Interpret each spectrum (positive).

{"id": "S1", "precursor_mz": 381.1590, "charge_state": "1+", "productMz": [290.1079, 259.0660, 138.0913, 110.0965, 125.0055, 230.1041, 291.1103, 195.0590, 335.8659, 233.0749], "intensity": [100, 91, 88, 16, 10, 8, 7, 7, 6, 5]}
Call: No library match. Tentative formulas, best first: C17H25N4O4S+ (81% of fragment height). By mass alone: 138.0913 C8H12NO+, 110.0965 C7H12N+. tR 365 s.

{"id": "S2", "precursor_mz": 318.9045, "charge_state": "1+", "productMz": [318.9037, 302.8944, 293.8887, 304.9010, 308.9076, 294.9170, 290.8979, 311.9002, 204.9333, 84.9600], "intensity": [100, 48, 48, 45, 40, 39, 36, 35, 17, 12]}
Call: Likely inorganic or metal-containing ion. (p = 0.80). tR 435 s.

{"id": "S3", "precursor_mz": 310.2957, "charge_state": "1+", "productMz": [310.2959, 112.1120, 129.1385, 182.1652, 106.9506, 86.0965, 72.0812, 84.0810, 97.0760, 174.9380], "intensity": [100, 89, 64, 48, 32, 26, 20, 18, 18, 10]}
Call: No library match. No confident formula. By mass alone: 129.1385 C7H17N2+, 97.0760 C5H9N2+, 86.0965 C5H12N+, 84.0810 C5H10N+, 72.0812 C4H10N+. Commonly read as 86.0965 (leucine or isoleucine immonium), 84.0810 (lysine or pipecolate immonium), though other structures fit. tR 357 s.

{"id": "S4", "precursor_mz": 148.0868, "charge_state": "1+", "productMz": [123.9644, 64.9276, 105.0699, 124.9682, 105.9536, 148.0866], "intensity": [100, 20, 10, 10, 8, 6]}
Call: Ion formula probably C8H10N3+. May be an in-source fragment. Much of the strong signal is not assigned to this ion. tR 356 s.

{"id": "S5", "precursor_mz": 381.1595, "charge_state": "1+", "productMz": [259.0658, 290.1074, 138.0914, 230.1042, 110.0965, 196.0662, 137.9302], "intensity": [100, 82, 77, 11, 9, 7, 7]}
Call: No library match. No confident formula. By mass alone: 138.0914 C8H12NO+, 110.0965 C7H12N+. tR 175 s.

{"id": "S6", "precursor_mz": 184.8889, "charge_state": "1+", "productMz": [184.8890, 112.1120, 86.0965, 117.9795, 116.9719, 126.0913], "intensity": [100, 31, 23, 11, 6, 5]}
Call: Likely inorganic or metal-containing ion. This scan alone may not settle the call. (p = 0.78). tR 347 s.

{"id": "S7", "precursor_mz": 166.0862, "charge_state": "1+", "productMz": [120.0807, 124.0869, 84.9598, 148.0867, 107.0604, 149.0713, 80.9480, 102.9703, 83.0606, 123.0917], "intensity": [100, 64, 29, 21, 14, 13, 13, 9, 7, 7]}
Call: Ion formula C9H12NO2+; adduct and structure open. This scan alone may not settle the call. tR 348 s.

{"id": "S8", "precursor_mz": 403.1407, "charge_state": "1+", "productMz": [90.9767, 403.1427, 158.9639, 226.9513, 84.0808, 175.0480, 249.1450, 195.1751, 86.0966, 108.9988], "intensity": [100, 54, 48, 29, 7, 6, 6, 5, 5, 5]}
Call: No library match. No confident formula. By mass alone: 86.0966 C5H12N+, 84.0808 C5H10N+. tR 355 s.

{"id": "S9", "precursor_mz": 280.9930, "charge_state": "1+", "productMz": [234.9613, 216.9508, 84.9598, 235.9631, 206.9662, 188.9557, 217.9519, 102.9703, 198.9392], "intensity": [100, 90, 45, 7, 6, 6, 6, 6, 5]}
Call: Likely inorganic or metal-containing ion. (p = 0.80). tR 377 s.

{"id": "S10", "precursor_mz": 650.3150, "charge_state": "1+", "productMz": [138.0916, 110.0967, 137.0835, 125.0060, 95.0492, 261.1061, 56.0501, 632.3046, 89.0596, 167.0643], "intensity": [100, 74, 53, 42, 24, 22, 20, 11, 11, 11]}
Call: Ion formula probably C27H46N5O13+. What was isolated is the M+2 isotope of that ion. (p = 0.52). tR 126 s.

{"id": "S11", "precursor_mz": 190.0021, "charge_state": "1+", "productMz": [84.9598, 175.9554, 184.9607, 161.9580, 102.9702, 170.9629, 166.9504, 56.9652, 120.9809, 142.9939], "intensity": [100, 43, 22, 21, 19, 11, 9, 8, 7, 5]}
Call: Likely inorganic or metal-containing ion. (p = 0.80). tR 560 s.

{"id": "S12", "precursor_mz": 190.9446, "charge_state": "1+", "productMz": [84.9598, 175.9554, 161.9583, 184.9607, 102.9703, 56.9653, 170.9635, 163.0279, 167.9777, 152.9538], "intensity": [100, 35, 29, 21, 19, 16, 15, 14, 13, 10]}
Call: Likely inorganic or metal-containing ion. (p = 0.80). tR 453 s.

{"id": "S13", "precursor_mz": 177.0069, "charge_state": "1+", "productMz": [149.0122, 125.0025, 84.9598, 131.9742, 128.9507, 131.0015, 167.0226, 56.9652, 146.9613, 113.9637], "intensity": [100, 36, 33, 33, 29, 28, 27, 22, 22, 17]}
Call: Likely calcium adduct ion: CaC4H9O5+. (p = 0.91). tR 405 s.

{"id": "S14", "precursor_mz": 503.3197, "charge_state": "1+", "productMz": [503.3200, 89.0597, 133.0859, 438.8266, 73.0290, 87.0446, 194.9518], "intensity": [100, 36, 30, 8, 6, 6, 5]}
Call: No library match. Tentative formulas, best first: C26H47O9+ (76% of fragment height). By mass alone: 133.0859 C6H13O3+, 89.0597 C4H9O2+, 87.0446 C4H7O2+, 73.0290 C3H5O2+. Commonly read as 133.0859 (polyethylene glycol unit), 89.0597 (polyethylene glycol unit), though other structures fit. tR 149 s.

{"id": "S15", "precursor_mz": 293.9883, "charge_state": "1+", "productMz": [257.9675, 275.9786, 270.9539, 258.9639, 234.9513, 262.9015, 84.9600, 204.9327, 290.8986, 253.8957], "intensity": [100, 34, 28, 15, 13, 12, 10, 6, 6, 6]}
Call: Likely inorganic or metal-containing ion. (p = 0.80). tR 454 s.

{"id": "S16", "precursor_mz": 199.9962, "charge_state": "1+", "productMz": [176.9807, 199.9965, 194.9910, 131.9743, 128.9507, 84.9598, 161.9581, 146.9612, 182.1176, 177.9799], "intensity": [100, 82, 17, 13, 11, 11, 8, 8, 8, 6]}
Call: Likely inorganic or metal-containing ion. (p = 0.80). tR 410 s.

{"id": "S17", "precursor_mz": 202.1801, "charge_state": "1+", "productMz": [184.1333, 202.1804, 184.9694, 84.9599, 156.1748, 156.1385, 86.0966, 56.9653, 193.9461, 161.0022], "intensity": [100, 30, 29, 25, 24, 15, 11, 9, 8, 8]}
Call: Ion C11H24NO2+, likely [M+H]+ of C11H23NO2; structure open. Much of the strong signal is not assigned to this ion. tR 529 s.

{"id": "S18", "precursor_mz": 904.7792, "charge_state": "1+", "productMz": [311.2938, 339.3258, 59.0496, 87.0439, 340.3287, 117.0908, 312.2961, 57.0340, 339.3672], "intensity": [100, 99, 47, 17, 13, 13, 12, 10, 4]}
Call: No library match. No confident formula. By mass alone: 87.0439 C4H7O2+, 59.0496 C3H7O+, 57.0340 C3H5O+. tR 320 s.

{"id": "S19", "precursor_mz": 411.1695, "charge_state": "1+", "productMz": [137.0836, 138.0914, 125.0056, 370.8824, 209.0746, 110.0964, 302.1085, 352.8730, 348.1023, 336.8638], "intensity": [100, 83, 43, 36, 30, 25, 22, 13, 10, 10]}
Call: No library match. Tentative formulas, best first: C18H27N4O5S+ (75% of fragment height). By mass alone: 138.0914 C8H12NO+, 110.0964 C7H12N+. tR 117 s.

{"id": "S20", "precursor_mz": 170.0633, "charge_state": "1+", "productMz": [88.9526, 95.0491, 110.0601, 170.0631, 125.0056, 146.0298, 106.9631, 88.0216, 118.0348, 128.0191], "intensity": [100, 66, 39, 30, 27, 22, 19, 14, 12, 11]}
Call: Ion formula probably C8H12NOS+. May be an in-source fragment. tR 374 s.

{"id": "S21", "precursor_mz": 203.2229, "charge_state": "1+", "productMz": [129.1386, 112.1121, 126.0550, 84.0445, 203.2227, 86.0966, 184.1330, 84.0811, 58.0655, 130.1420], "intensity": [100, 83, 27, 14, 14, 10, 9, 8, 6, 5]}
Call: Tentatively Spermine, NCCCNCCCCNCCCN (C10H26N4, [M+H]+). tR 370 s.

{"id": "S22", "precursor_mz": 431.3516, "charge_state": "1+", "productMz": [167.0703, 89.0597, 133.0859, 90.9767, 431.3538, 158.9636, 226.9514, 151.0752, 207.1013, 57.0704], "intensity": [100, 82, 57, 56, 32, 31, 31, 24, 20, 15], "ion": ["C9H11O3+", "", "", "", "precursor", "", "", "C9H11O2+", "C12H15O3+", "C4H9+"]}
Call: Ion formula probably C28H47O3+. (p = 0.73). tR 182 s.
Chance of each structure for C28H46O3 [M+H]+: CC(=CCC1=C(O)C(C)=C(C)C(=O)C1=O)CCCC(C)CCCC(C)CCCC(C)C: 0.14; CC1=C(C)C2=C(CCC(C)(CCCC(C)CCCC(C)CCCC(C)C)O2)C(=O)C1=O: 0.10; COC1=C(CC=C(C)CCCC(C)CCCC(C)CCCC(C)C)C(=O)C(C)=CC1=O: 0.06; other: 0.70

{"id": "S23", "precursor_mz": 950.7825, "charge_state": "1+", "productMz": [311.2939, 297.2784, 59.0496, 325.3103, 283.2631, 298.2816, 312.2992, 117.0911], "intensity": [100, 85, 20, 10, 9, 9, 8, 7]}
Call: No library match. No confident formula. By mass alone: 117.0911 C6H13O2+, 59.0496 C3H7O+. tR 164 s.

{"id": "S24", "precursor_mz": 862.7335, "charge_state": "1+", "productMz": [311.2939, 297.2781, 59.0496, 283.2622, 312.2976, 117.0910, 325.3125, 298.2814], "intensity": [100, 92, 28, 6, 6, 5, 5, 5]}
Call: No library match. No confident formula. By mass alone: 117.0910 C6H13O2+, 59.0496 C3H7O+. tR 181 s.

{"id": "S25", "precursor_mz": 498.3635, "charge_state": "1+", "productMz": [199.1693, 90.9767, 158.9646, 226.9514, 437.2048, 89.0595, 167.9798, 438.2080], "intensity": [100, 24, 21, 17, 17, 5, 4, 4], "ion": ["C12H23O2+", "", "", "", "", "C4H9O2+", "", ""]}
Call: Tentatively CCCCCCCCCC(=O)OCCOCCOCCOCCOCCOCCOCCO (C24H48O9, [M+NH4]+). Likely class: Fatty Acyls. (p = 0.50). tR 149 s.
Chance of each structure for C24H48O9 [M+NH4]+: CCCCCCCCCC(=O)OCCOCCOCCOCCOCCOCCOCCO: 0.50; other: 0.50

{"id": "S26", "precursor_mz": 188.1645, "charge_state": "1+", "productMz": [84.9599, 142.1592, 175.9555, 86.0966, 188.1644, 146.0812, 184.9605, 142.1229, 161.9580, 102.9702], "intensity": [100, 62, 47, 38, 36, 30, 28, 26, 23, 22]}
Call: Ion C10H22NO2+, likely [M+H]+ of C10H21NO2; structure open. Much of the strong signal is not assigned to this ion. tR 493 s.

{"id": "S27", "precursor_mz": 383.1748, "charge_state": "1+", "productMz": [137.0836, 292.1244, 125.0058, 199.0906, 138.0915, 291.1151, 365.1644, 232.1209, 197.0745, 167.1187], "intensity": [100, 31, 23, 20, 18, 14, 7, 6, 6, 5], "ion": ["C8H11NO+•", "C15H20N2O2S+•", "C6H5OS+", "C9H15N2OS+ loss of C8H12N2O3", "C8H12NO+", "C15H19N2O2S+ loss of C2H8N2O2", "C17H25N4O3S+ loss of H2O", "", "C9H13N2OS+ loss of C8H14N2O3", "C9H15N2O+"]}
Call: Ion C17H27N4O4S+, likely [M+H]+ of C17H26N4O4S; structure open. (p = 0.72). tR 344 s.

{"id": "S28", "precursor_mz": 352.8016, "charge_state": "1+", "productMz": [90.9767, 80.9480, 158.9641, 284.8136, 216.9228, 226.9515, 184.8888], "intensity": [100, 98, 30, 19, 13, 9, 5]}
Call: Likely inorganic or metal-containing ion. (p = 0.80). tR 347 s.

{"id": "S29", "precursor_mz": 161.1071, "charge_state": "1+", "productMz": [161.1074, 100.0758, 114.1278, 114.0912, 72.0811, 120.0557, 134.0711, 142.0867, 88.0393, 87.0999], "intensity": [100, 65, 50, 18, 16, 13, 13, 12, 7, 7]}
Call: Ion formula probably C10H13N2+. tR 147 s.

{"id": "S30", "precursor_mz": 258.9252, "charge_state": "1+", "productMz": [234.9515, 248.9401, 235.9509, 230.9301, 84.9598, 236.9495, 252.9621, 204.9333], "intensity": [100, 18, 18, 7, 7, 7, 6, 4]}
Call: Likely inorganic or metal-containing ion. (p = 0.80). tR 409 s.

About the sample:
Acquired on: Q Exactive
Study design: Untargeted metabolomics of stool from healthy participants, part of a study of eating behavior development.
Run type: blank
Method: C18 RP-UHPLC, Q Exactive, positive mode
Project: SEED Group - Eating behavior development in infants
